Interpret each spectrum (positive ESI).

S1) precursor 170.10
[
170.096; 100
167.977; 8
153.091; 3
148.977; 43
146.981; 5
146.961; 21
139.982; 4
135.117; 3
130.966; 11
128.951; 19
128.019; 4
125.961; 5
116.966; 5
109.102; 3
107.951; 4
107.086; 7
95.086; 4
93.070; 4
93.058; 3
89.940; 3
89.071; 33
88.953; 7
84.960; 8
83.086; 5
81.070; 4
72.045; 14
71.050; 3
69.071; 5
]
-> Small ions: 109.102 C8H13+, 107.086 C8H11+, 95.086 C7H11+, 93.070 C7H9+, 89.071 C3H9N2O+, 83.086 C6H11+, 81.070 C6H9+, 69.071 C5H9+. Retention time: 229 s.

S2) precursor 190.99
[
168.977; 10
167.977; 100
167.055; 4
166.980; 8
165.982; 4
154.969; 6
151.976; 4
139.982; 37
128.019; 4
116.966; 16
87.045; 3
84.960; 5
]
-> Likely inorganic or metal-containing ion. (p = 0.80). Retention time: 230 s.

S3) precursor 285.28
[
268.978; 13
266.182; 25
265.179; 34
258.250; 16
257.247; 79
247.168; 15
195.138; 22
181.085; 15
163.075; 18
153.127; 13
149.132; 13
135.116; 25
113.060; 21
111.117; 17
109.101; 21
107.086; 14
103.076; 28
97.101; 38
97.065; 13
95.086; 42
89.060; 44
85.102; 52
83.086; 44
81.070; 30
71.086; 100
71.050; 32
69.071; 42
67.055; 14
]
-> Small ions: 111.117 C8H15+, 103.076 C5H11O2+, 97.101 C7H13+, 89.060 C4H9O2+, 85.102 C6H13+, 83.086 C6H11+, 81.070 C6H9+, 71.086 C5H11+, 71.050 C4H7O+, 69.071 C5H9+, 67.055 C5H7+. Retention time: 231 s.

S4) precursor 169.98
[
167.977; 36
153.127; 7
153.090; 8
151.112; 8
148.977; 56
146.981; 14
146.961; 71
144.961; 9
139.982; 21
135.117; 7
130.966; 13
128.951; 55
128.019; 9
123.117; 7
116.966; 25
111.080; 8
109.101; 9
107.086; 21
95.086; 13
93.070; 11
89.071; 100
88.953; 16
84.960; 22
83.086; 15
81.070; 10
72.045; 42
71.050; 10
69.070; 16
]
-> No confident match or formula. Retention time: 232 s.

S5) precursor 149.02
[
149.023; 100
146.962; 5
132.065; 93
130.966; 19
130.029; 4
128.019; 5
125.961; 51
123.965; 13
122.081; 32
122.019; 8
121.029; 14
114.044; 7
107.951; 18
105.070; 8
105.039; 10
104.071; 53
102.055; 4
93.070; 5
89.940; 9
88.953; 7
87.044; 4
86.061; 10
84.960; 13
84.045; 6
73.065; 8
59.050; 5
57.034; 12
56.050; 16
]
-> No annotation. Retention time: 233 s.

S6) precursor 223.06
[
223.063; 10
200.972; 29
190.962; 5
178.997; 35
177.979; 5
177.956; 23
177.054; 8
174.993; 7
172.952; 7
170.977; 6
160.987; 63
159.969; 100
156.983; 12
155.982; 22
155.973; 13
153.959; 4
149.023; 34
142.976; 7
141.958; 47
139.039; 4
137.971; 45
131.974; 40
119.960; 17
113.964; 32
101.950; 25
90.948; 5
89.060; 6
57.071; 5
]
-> Likely metal adduct ion. (p = 0.53). Retention time: 233 s.

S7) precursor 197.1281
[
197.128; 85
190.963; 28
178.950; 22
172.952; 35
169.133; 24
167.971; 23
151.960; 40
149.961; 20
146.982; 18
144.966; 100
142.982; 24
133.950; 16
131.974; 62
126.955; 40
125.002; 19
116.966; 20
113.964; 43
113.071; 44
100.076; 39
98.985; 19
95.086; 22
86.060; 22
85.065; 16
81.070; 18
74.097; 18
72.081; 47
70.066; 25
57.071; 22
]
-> Small ions: 113.071 C5H9N2O+, 100.076 C5H10NO+, 95.086 C7H11+, 86.060 C4H8NO+, 85.065 C5H9O+, 81.070 C6H9+, 74.097 C4H12N+, 72.081 C4H10N+, 70.066 C4H8N+. Retention time: 233 s.

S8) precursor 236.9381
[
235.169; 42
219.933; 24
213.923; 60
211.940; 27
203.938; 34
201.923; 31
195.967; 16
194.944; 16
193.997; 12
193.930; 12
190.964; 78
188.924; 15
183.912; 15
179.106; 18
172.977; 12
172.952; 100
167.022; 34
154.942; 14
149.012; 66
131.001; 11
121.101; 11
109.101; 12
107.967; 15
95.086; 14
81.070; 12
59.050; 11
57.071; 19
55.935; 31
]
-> Unassigned. Retention time: 234 s.

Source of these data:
Species: Nostoc punctiforme
Instrument: Q Exactive
Preparation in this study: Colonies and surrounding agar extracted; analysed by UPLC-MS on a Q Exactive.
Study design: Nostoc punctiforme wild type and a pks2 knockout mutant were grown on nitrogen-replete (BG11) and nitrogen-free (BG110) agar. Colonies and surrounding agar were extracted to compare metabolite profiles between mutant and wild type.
Genotype: pks2 knockout
Strain: ATCC 29133 (PCC 73102)
Medium: BG11 agar (with nitrogen)
Extract: colony and surrounding agar
Project: Nostoc punctiforme ATCC 29133
